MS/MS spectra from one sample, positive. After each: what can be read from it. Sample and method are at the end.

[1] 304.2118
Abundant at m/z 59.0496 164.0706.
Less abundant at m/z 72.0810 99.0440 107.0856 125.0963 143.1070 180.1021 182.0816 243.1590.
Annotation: Ion formula probably C15H30NO5+. This scan alone may not settle the call. It comes off at 164 s.
Fragment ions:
  243.1590 = C13H23O4+ (loss of C2H7NO)
  164.0706 = C9H10NO2+ (loss of C6H20O3)
  143.1070 = C8H15O2+ (loss of C7H15NO3)
  125.0963 = C8H13O+ (loss of C7H17NO4)
  107.0856 = C8H11+ (loss of C7H19NO5)
  99.0440 = C5H7O2+
  59.0496 = C3H7O+

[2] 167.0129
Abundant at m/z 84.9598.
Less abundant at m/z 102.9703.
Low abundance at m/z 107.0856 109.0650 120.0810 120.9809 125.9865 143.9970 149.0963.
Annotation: Likely calcium adduct ion: CaC5H7N2O2+. It comes off at 164 s.

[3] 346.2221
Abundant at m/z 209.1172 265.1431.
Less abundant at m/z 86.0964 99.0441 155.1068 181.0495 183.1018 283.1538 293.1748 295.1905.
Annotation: Ion formula probably C17H32NO6+. It comes off at 165 s.
Fragment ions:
  293.1748 = C17H25O4+ (loss of 2 H2O + NH3)
  283.1538 = C15H23O5+ (loss of C2H9NO)
  265.1431 = C15H21O4+ (loss of C2H11NO2)
  183.1018 = C10H15O3+ (loss of C7H17NO3)
  181.0495 = C9H9O4+ (loss of C8H23NO2)
  155.1068 = C9H15O2+ (loss of C8H17NO4)
  99.0441 = C5H7O2+

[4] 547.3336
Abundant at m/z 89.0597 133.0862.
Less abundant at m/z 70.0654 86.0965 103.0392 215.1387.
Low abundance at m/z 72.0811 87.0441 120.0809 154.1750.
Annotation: By mass alone: 133.0862 C6H13O3+, 120.0809 C8H10N+, 103.0392 C4H7O3+, 89.0597 C4H9O2+, 87.0441 C4H7O2+, 86.0965 C5H12N+, 72.0811 C4H10N+, 70.0654 C4H8N+. It comes off at 165 s.

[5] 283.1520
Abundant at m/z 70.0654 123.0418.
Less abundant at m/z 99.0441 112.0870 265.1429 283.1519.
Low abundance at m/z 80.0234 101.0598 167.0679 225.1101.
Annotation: By mass alone: 112.0870 C5H10N3+, 101.0598 C5H9O2+, 99.0441 C5H7O2+, 70.0654 C4H8N+. It comes off at 167 s.

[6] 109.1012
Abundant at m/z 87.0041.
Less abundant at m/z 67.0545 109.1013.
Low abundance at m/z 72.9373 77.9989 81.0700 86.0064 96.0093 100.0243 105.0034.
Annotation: Ion formula C8H13+; adduct and structure open. This scan alone may not settle the call. Much of the strong signal is not assigned to this ion. It comes off at 168 s.

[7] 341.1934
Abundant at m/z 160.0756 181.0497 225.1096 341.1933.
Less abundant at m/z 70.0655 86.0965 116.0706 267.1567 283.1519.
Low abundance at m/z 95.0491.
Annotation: By mass alone: 116.0706 C5H10NO2+, 95.0491 C6H7O+, 86.0965 C5H12N+, 70.0655 C4H8N+. It comes off at 169 s.

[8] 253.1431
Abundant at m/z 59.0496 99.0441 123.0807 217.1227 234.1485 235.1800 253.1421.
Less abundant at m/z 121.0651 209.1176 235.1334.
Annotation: Ion formula C14H21O4+; adduct and structure open. It comes off at 169 s.
Fragment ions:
  253.1421 = C14H21O4+ precursor
  235.1334 = C14H19O3+ (loss of H2O)
  217.1227 = C14H17O2+ (loss of 2 H2O)
  209.1176 = C12H17O3+ (loss of C2H4O)
  123.0807 = C8H11O+ (loss of C6H10O3)
  121.0651 = C8H9O+ (loss of C6H12O3)
  99.0441 = C5H7O2+ (loss of C9H14O2)
  59.0496 = C3H7O+ (loss of C11H14O3)

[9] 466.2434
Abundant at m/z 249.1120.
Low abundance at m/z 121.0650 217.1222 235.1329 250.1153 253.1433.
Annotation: Ion formula probably C24H36NO8+. It comes off at 169 s.
Fragment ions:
  253.1433 = C14H21O4+
  249.1120 = C14H17O4+
  235.1329 = C14H19O3+
  217.1222 = C14H17O2+
  121.0650 = C8H9O+

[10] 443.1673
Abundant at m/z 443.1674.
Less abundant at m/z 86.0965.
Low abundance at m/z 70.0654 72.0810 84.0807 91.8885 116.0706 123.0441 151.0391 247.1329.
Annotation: By mass alone: 123.0441 C7H7O2+, 116.0706 C5H10NO2+, 86.0965 C5H12N+, 84.0807 C5H10N+, 72.0810 C4H10N+, 70.0654 C4H8N+. It comes off at 169 s.

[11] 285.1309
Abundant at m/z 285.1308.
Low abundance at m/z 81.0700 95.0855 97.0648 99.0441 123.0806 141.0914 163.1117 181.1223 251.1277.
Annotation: By mass alone: 141.0914 C8H13O2+, 123.0806 C8H11O+, 99.0441 C5H7O2+, 97.0648 C6H9O+, 95.0855 C7H11+, 81.0700 C6H9+. It comes off at 170 s.

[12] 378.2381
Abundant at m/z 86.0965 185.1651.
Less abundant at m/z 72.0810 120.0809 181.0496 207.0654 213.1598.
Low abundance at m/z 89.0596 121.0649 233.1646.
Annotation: [M+H]+ of C20H31N3O4; a weak lead is Val-Ile-Phe, CCC(C)C(NC(=O)C(N)C(C)C)C(=O)NC(Cc1ccccc1)C(=O)O or something close to it. Likely class: Polypeptides. It comes off at 170 s.
Structure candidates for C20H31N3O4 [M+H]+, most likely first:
  Val-Leu-Phe, CC(C)CC(NC(=O)C(N)C(C)C)C(=O)NC(Cc1ccccc1)C(=O)O (0.19)
  Val-Ile-Phe, CCC(C)C(NC(=O)C(N)C(C)C)C(=O)NC(Cc1ccccc1)C(=O)O (0.08)
  other (0.73)
Fragment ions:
  233.1646 = C14H21N2O+ (loss of C6H11NO3)
  213.1598 = C11H21N2O2+ (loss of C9H11NO2)
  207.0654 = C11H11O4+ (loss of C9H21N3)
  185.1651 = C10H21N2O+ (loss of C10H11NO3)
  181.0496 = C9H9O4+ (loss of C11H23N3)
  121.0649 = C8H9O+
  120.0809 = C8H10N+
  86.0965 = C5H12N+
  72.0810 = C4H10N+

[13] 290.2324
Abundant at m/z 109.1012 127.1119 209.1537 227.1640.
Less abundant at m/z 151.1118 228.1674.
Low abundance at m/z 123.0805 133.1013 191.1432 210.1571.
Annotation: C15H32NO4+; most likely C15H28O4 as [M+NH4]+. No structure assigned. It comes off at 172 s.
Fragment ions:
  227.1640 = C13H23O3+ (loss of C2H9NO)
  209.1537 = C13H21O2+ (loss of C2H11NO2)
  191.1432 = C13H19O+ (loss of C2H13NO3)
  151.1118 = C10H15O+ (loss of C5H17NO3)
  133.1013 = C10H13+ (loss of C5H19NO4)
  127.1119 = C8H15O+ (loss of C7H17NO3)
  123.0805 = C8H11O+ (loss of C7H21NO3)
  109.1012 = C8H13+ (loss of C7H19NO4)

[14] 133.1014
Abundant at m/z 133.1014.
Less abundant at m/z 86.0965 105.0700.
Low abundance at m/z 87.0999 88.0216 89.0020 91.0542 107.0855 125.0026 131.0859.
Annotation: Precursor loses C2H4 to 105.0700, C3H6 to 91.0542. By mass alone: 131.0859 C10H11+, 107.0855 C8H11+, 105.0700 C8H9+, 91.0542 C7H7+. It comes off at 173 s.

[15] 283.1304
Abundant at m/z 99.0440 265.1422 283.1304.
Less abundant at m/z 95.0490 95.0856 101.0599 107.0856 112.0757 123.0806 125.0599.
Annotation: By mass alone: 125.0599 C7H9O2+, 123.0806 C8H11O+, 112.0757 C6H10NO+, 107.0856 C8H11+, 101.0599 C5H9O2+, 99.0440 C5H7O2+, 95.0856 C7H11+, 95.0490 C6H7O+. It comes off at 173 s.
